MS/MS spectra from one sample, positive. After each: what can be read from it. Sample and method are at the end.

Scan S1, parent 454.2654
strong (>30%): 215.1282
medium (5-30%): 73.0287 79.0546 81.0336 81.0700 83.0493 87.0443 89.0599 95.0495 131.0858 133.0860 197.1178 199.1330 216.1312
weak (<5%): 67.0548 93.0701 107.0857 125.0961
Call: Best ion formula, uncertain: C20H40NO10+. This ion alone may not settle the call. It comes off at 257 s.
Peaks: 73.0287 C3H5O2+; 79.0546 C6H7+; 81.0336 C5H5O+; 81.0700 C6H9+; 83.0493 C5H7O+; 87.0443 C4H7O2+; 89.0599 C4H9O2+; 95.0495 C6H7O+; 131.0858 C10H11+; 197.1178 C11H17O3+; 199.1330 C11H19O3+; 215.1282 C11H19O4+

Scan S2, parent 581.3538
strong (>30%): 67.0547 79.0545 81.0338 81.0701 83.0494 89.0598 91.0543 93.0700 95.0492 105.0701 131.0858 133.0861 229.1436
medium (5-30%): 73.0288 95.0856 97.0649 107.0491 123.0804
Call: Likely formula C14H26O6 ([2M+H]+, ion C28H53O12+). This ion alone may not settle the call. It comes off at 259 s.
Peaks: 67.0547 C5H7+; 73.0288 C3H5O2+; 79.0545 C6H7+; 81.0338 C5H5O+; 81.0701 C6H9+; 83.0494 C5H7O+; 89.0598 C4H9O2+; 91.0543 C7H7+; 93.0700 C7H9+; 95.0492 C6H7O+; 95.0856 C7H11+; 97.0649 C6H9O+; 105.0701 C8H9+; 107.0491 C7H7O+; 123.0804 C8H11O+; 131.0858 C10H11+; 229.1436 C12H21O4+

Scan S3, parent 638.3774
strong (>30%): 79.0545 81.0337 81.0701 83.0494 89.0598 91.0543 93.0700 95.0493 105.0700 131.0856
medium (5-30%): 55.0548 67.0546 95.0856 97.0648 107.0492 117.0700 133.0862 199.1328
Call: Low-mass fragments fit 131.0856 C10H11+, 117.0700 C9H9+, 107.0492 C7H7O+, 105.0700 C8H9+, 97.0648 C6H9O+, 95.0856 C7H11+, 95.0493 C6H7O+, 93.0700 C7H9+, 91.0543 C7H7+, 89.0598 C4H9O2+, 83.0494 C5H7O+, 81.0701 C6H9+, 81.0337 C5H5O+, 79.0545 C6H7+, 67.0546 C5H7+, 55.0548 C4H7+. No confident formula. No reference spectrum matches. It comes off at 260 s.

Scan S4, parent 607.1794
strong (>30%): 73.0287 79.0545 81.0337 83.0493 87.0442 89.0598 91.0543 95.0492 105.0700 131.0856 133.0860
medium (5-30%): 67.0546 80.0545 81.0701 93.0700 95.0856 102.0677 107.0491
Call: Low-mass fragments fit 131.0856 C10H11+, 107.0491 C7H7O+, 105.0700 C8H9+, 95.0856 C7H11+, 95.0492 C6H7O+, 93.0700 C7H9+, 91.0543 C7H7+, 89.0598 C4H9O2+, 87.0442 C4H7O2+, 83.0493 C5H7O+, 81.0701 C6H9+, 81.0337 C5H5O+, 79.0545 C6H7+, 73.0287 C3H5O2+, 67.0546 C5H7+. Formula candidates: C32H31O12+, score 0.21; C25H36O15P+, score 0.09. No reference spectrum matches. It comes off at 265 s.

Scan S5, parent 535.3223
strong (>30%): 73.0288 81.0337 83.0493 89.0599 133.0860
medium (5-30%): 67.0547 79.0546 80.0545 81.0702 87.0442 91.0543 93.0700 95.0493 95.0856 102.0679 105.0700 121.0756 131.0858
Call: Low-mass fragments fit 131.0858 C10H11+, 121.0756 C7H9N2+, 105.0700 C8H9+, 95.0856 C7H11+, 95.0493 C6H7O+, 93.0700 C7H9+, 91.0543 C7H7+, 89.0599 C4H9O2+, 87.0442 C4H7O2+, 83.0493 C5H7O+, 81.0702 C6H9+, 81.0337 C5H5O+, 79.0546 C6H7+, 73.0288 C3H5O2+, 67.0547 C5H7+. Formula candidates: C25H47N2O10+, score 0.47. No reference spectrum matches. It comes off at 268 s.

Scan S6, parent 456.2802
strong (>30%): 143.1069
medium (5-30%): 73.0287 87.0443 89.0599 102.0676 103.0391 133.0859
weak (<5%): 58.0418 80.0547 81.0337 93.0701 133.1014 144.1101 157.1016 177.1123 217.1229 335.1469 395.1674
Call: [M+NH4]+ of C20H38O10; a weak lead is CCCCCC(=O)OCCOCCOCCOCCOCCOCCOCC(=O)O or something close to it. It comes off at 271 s.
Possible structures for C20H38O10 [M+NH4]+ (probability): CCCCCC(=O)OCCOCCOCCOCCOCCOCCOCC(=O)O (36%); something else (64%)
Peaks: 73.0287 C3H5O2+; 87.0443 C4H7O2+; 89.0599 C4H9O2+; 103.0391 C4H7O3+; 143.1069 C8H15O2+; 157.1016 C12H13+

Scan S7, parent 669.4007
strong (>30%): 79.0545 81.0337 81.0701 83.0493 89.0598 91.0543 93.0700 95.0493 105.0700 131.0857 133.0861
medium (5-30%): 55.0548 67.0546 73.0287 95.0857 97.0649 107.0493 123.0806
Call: Low-mass fragments fit 131.0857 C10H11+, 123.0806 C8H11O+, 107.0493 C7H7O+, 105.0700 C8H9+, 97.0649 C6H9O+, 95.0857 C7H11+, 95.0493 C6H7O+, 93.0700 C7H9+, 91.0543 C7H7+, 89.0598 C4H9O2+, 83.0493 C5H7O+, 81.0701 C6H9+, 81.0337 C5H5O+, 79.0545 C6H7+, 73.0287 C3H5O2+, 67.0546 C5H7+, 55.0548 C4H7+. Formula candidates: C39H57O9+, score 0.31. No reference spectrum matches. It comes off at 273 s.

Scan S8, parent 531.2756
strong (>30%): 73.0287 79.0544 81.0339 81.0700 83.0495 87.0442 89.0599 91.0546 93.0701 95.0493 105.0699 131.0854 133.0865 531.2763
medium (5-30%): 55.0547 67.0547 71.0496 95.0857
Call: Best ion formula, uncertain: C22H39N6O9+. The call may need more than this one scan. It comes off at 284 s.
Peaks: 55.0547 C4H7+; 67.0547 C5H7+; 71.0496 C4H7O+; 73.0287 C3H5O2+; 79.0544 C6H7+; 81.0339 C5H5O+; 81.0700 C6H9+; 83.0495 C5H7O+; 87.0442 C4H7O2+; 89.0599 C4H9O2+; 91.0546 C7H7+; 93.0701 C7H9+; 95.0493 C6H7O+; 95.0857 C7H11+; 105.0699 C8H9+; 131.0854 C10H11+; 531.2763 precursor

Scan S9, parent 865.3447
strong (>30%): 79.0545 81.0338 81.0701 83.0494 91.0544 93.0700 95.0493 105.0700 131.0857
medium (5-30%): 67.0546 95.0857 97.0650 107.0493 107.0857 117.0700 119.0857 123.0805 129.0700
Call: Low-mass fragments fit 131.0857 C10H11+, 129.0700 C10H9+, 123.0805 C8H11O+, 119.0857 C9H11+, 117.0700 C9H9+, 107.0857 C8H11+, 107.0493 C7H7O+, 105.0700 C8H9+, 97.0650 C6H9O+, 95.0857 C7H11+, 95.0493 C6H7O+, 93.0700 C7H9+, 91.0544 C7H7+, 83.0494 C5H7O+, 81.0701 C6H9+, 81.0338 C5H5O+, 79.0545 C6H7+, 67.0546 C5H7+. No confident formula. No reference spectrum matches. It comes off at 286 s.

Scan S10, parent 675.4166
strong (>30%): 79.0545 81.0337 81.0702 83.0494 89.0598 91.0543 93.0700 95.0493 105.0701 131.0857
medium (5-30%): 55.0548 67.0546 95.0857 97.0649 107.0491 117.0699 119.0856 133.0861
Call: Low-mass fragments fit 131.0857 C10H11+, 119.0856 C9H11+, 117.0699 C9H9+, 107.0491 C7H7O+, 105.0701 C8H9+, 97.0649 C6H9O+, 95.0857 C7H11+, 95.0493 C6H7O+, 93.0700 C7H9+, 91.0543 C7H7+, 89.0598 C4H9O2+, 83.0494 C5H7O+, 81.0702 C6H9+, 81.0337 C5H5O+, 79.0545 C6H7+, 67.0546 C5H7+, 55.0548 C4H7+. Formula candidates: C31H63O15+, score 0.43. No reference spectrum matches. It comes off at 288 s.

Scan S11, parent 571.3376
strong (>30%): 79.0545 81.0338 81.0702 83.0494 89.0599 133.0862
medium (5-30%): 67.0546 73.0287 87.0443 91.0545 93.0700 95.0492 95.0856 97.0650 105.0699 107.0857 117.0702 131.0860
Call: Low-mass fragments fit 131.0860 C10H11+, 117.0702 C9H9+, 107.0857 C8H11+, 105.0699 C8H9+, 97.0650 C6H9O+, 95.0856 C7H11+, 95.0492 C6H7O+, 93.0700 C7H9+, 91.0545 C7H7+, 89.0599 C4H9O2+, 87.0443 C4H7O2+, 83.0494 C5H7O+, 81.0702 C6H9+, 81.0338 C5H5O+, 79.0545 C6H7+, 73.0287 C3H5O2+, 67.0546 C5H7+. Formula candidates: C32H47N2O7+, score 0.41; C30H52O8P+, score 0.18. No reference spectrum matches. It comes off at 300 s.

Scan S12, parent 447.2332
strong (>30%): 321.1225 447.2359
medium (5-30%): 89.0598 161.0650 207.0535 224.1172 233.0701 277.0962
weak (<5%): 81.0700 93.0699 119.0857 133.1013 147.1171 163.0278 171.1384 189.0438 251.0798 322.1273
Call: Possibly a dimer of the ion at 224.1172. Low-mass fragments fit 89.0598 C4H9O2+. No confident formula. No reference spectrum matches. It comes off at 313 s.

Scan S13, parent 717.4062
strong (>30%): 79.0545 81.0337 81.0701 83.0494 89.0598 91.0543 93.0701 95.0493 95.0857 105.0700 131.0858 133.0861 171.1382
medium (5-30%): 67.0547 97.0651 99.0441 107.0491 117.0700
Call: Formula candidates: C36H61O14+, score 0.54. If right, neutral C36H60O14, [M+H]+. Under C36H61O14+: fragments: 171.1382 C10H19O2+, 131.0858 C10H11+, 117.0700 C9H9+, 107.0491 C7H7O+, 105.0700 C8H9+, 99.0441 C5H7O2+, 97.0651 C6H9O+, 95.0857 C7H11+, 95.0493 C6H7O+, 93.0701 C7H9+, 91.0543 C7H7+, 89.0598 C4H9O2+, 83.0494 C5H7O+, 81.0701 C6H9+, 81.0337 C5H5O+, 79.0545 C6H7+, 67.0547 C5H7+. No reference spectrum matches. It comes off at 328 s.

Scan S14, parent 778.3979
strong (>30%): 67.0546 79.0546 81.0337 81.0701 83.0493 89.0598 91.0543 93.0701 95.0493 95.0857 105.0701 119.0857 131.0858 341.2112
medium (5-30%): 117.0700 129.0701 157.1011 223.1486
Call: Low-mass fragments fit 157.1011 C12H13+, 131.0858 C10H11+, 129.0701 C10H9+, 119.0857 C9H11+, 117.0700 C9H9+, 105.0701 C8H9+, 95.0857 C7H11+, 95.0493 C6H7O+, 93.0701 C7H9+, 91.0543 C7H7+, 89.0598 C4H9O2+, 83.0493 C5H7O+, 81.0701 C6H9+, 81.0337 C5H5O+, 79.0546 C6H7+, 67.0546 C5H7+. No confident formula. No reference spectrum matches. It comes off at 338 s.

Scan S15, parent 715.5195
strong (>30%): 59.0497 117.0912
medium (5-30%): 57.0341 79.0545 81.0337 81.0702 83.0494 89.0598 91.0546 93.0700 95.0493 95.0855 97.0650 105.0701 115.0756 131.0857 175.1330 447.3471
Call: [M+H]+ of C36H74O13; best candidate, uncertain: PPG (12), CC(O)COC(C)COC(C)COC(C)COC(C)COC(C)COC(C)COC(C)COC(C)COC(C)COC(C)COC(C)CO. A better scan would help confirm this. It comes off at 354 s.
Possible structures for C36H74O13 [M+H]+ (probability): PPG (12), CC(O)COC(C)COC(C)COC(C)COC(C)COC(C)COC(C)COC(C)COC(C)COC(C)COC(C)COC(C)CO (50%); something else (50%)
Peaks: 57.0341 C3H5O+; 59.0497 C3H7O+; 79.0545 C6H7+; 81.0337 C5H5O+; 81.0702 C6H9+; 83.0494 C5H7O+; 89.0598 C4H9O2+; 91.0546 C7H7+; 93.0700 C7H9+; 95.0493 C6H7O+; 95.0855 C7H11+; 97.0650 C6H9O+; 105.0701 C8H9+; 115.0756 C6H11O2+; 117.0912 C6H13O2+; 131.0857 C10H11+; 175.1330 C9H19O3+

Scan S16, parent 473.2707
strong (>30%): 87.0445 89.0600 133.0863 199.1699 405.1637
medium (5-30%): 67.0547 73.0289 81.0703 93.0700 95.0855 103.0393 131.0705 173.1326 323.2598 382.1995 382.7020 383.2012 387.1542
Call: Likely formula C22H42O9 ([M+Na]+, ion C22H42NaO9+). A better scan would help confirm this. It comes off at 356 s.
Possible structures for C22H42O9 [M+Na]+ (probability): CCCCCCCCCC(=O)OCCOCCOCCOCCOCCOCC(=O)O (48%); something else (52%)
Peaks: 67.0547 C5H7+; 73.0289 C3H5O2+; 81.0703 C6H9+; 87.0445 C4H7O2+; 89.0600 C4H9O2+; 93.0700 C7H9+; 95.0855 C7H11+; 103.0393 C4H7O3+; 131.0705 C6H11O3+; 173.1326 C13H17+; 199.1699 C12H23O2+; 323.2598 C20H35O3+

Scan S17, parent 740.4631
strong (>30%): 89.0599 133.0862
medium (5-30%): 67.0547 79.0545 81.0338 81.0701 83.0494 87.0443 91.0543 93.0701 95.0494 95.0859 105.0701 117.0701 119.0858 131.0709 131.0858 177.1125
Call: Likely HO-PEG16-OH, OCCOCCOCCOCCOCCOCCOCCOCCOCCOCCOCCOCCOCCOCCOCCOCCO or a close isomer (C32H66O17, [M+NH4]+). It comes off at 358 s.
Possible structures for C32H66O17 [M+NH4]+ (probability): HO-PEG16-OH, OCCOCCOCCOCCOCCOCCOCCOCCOCCOCCOCCOCCOCCOCCOCCOCCO (27%); something else (73%)
Peaks: 67.0547 C5H7+; 79.0545 C6H7+; 81.0338 C5H5O+; 81.0701 C6H9+; 83.0494 C5H7O+; 87.0443 C4H7O2+; 89.0599 C4H9O2+; 91.0543 C7H7+; 93.0701 C7H9+; 95.0494 C6H7O+; 95.0859 C7H11+; 105.0701 C8H9+; 117.0701 C9H9+; 119.0858 C9H11+; 131.0709 C6H11O3+; 131.0858 C10H11+

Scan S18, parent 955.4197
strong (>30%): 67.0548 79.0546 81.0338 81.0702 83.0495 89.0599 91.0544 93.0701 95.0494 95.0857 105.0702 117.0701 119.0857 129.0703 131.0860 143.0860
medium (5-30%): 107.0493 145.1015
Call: Low-mass fragments fit 145.1015 C11H13+, 143.0860 C11H11+, 131.0860 C10H11+, 129.0703 C10H9+, 119.0857 C9H11+, 117.0701 C9H9+, 107.0493 C7H7O+, 105.0702 C8H9+, 95.0857 C7H11+, 95.0494 C6H7O+, 93.0701 C7H9+, 91.0544 C7H7+, 89.0599 C4H9O2+, 83.0495 C5H7O+, 81.0702 C6H9+, 81.0338 C5H5O+, 79.0546 C6H7+, 67.0548 C5H7+. No confident formula. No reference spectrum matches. It comes off at 366 s.

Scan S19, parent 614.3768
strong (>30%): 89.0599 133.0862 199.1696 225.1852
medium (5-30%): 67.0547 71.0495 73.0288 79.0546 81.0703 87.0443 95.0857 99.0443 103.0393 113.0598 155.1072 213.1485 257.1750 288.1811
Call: Low-mass fragments fit 155.1072 C9H15O2+, 113.0598 C6H9O2+, 103.0393 C4H7O3+, 99.0443 C5H7O2+, 95.0857 C7H11+, 89.0599 C4H9O2+, 87.0443 C4H7O2+, 81.0703 C6H9+, 79.0546 C6H7+, 73.0288 C3H5O2+, 71.0495 C4H7O+, 67.0547 C5H7+. No confident formula. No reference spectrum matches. It comes off at 370 s.

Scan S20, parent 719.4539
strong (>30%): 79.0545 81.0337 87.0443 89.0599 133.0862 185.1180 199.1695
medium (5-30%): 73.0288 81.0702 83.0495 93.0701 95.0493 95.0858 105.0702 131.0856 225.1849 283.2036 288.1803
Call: Low-mass fragments fit 131.0856 C10H11+, 105.0702 C8H9+, 95.0858 C7H11+, 95.0493 C6H7O+, 93.0701 C7H9+, 89.0599 C4H9O2+, 87.0443 C4H7O2+, 83.0495 C5H7O+, 81.0702 C6H9+, 81.0337 C5H5O+, 79.0545 C6H7+, 73.0288 C3H5O2+. No confident formula. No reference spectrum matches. It comes off at 372 s.

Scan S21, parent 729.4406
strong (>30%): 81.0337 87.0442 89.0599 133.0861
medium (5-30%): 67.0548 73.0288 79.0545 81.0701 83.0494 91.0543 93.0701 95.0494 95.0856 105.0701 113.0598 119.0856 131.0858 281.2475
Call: Formula candidates: C38H65O13+, score 0.57. If right, neutral C38H64O13, [M+H]+. Under C38H65O13+: main product ions: 281.2475 C18H33O2+, 131.0858 C10H11+, 119.0856 C9H11+, 113.0598 C6H9O2+, 105.0701 C8H9+, 95.0856 C7H11+, 95.0494 C6H7O+, 93.0701 C7H9+, 91.0543 C7H7+, 89.0599 C4H9O2+, 87.0442 C4H7O2+, 83.0494 C5H7O+, 81.0701 C6H9+, 81.0337 C5H5O+, 79.0545 C6H7+, 73.0288 C3H5O2+, 67.0548 C5H7+. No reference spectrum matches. It comes off at 374 s.

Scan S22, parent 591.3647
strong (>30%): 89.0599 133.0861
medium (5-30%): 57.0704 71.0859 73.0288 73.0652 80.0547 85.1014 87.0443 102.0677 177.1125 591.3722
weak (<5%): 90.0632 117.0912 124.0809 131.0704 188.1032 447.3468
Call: Low-mass fragments fit 89.0599 C4H9O2+, 87.0443 C4H7O2+, 85.1014 C6H13+, 73.0652 C4H9O+, 73.0288 C3H5O2+, 71.0859 C5H11+, 57.0704 C4H9+. Formula candidates: C30H56O9P+, score 0.36; C32H51N2O8+, score 0.20. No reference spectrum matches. It comes off at 381 s.

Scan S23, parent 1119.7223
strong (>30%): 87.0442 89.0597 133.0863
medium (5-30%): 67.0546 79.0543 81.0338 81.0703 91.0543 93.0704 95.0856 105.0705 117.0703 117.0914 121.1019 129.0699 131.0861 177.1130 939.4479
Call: Low-mass fragments fit 131.0861 C10H11+, 129.0699 C10H9+, 121.1019 C9H13+, 117.0914 C6H13O2+, 117.0703 C9H9+, 105.0705 C8H9+, 95.0856 C7H11+, 93.0704 C7H9+, 91.0543 C7H7+, 89.0597 C4H9O2+, 87.0442 C4H7O2+, 81.0703 C6H9+, 81.0338 C5H5O+, 79.0543 C6H7+, 67.0546 C5H7+. No confident formula. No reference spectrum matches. It comes off at 392 s.

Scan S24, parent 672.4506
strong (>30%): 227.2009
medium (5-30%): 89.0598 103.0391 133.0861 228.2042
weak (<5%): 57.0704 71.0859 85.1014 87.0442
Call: Likely CCCCCCCCCCCC(=O)OCCOCCOCCOCCOCCOCCOCCOCCOCCOCC(=O)O or a close isomer (C32H62O13, [M+NH4]+). It comes off at 405 s.
Possible structures for C32H62O13 [M+NH4]+ (probability): CCCCCCCCCCCC(=O)OCCOCCOCCOCCOCCOCCOCCOCCOCCOCC(=O)O (74%); something else (26%)
Peaks: 87.0442 C4H7O2+; 89.0598 C4H9O2+; 103.0391 C4H7O3+; 227.2009 C14H27O2+

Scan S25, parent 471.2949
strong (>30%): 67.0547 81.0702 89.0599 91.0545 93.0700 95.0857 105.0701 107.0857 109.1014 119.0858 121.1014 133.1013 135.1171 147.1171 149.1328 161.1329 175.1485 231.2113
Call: Likely formula C25H42O8 ([M+H]+, ion C25H43O8+). It comes off at 415 s.
Possible structures for C25H42O8 [M+H]+ (probability): methyl (E,9S,12S,13S)-9,12,13-triacetyloxyoctadec-10-enoate, CCCCCC(OC(C)=O)C(C=CC(CCCCCCCC(=O)OC)OC(C)=O)OC(C)=O (18%); methyl 11,12,15-triacetyloxyoctadec-13-enoate, CCCC(C=CC(OC(C)=O)C(CCCCCCCCCC(=O)OC)OC(C)=O)OC(C)=O (9%); something else (73%)
Peaks: 67.0547 C5H7+; 81.0702 C6H9+; 89.0599 C4H9O2+; 91.0545 C7H7+; 93.0700 C7H9+; 95.0857 C7H11+; 105.0701 C8H9+; 107.0857 C8H11+; 109.1014 C8H13+; 119.0858 C9H11+; 121.1014 C9H13+; 135.1171 C10H15+; 147.1171 C11H15+; 149.1328 C11H17+; 161.1329 C12H17+; 175.1485 C13H19+; 231.2113 C17H27+

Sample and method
Acquired on: Q Exactive
Method: C18 RP-UHPLC Q Exactive positive
Run type: blank
Project: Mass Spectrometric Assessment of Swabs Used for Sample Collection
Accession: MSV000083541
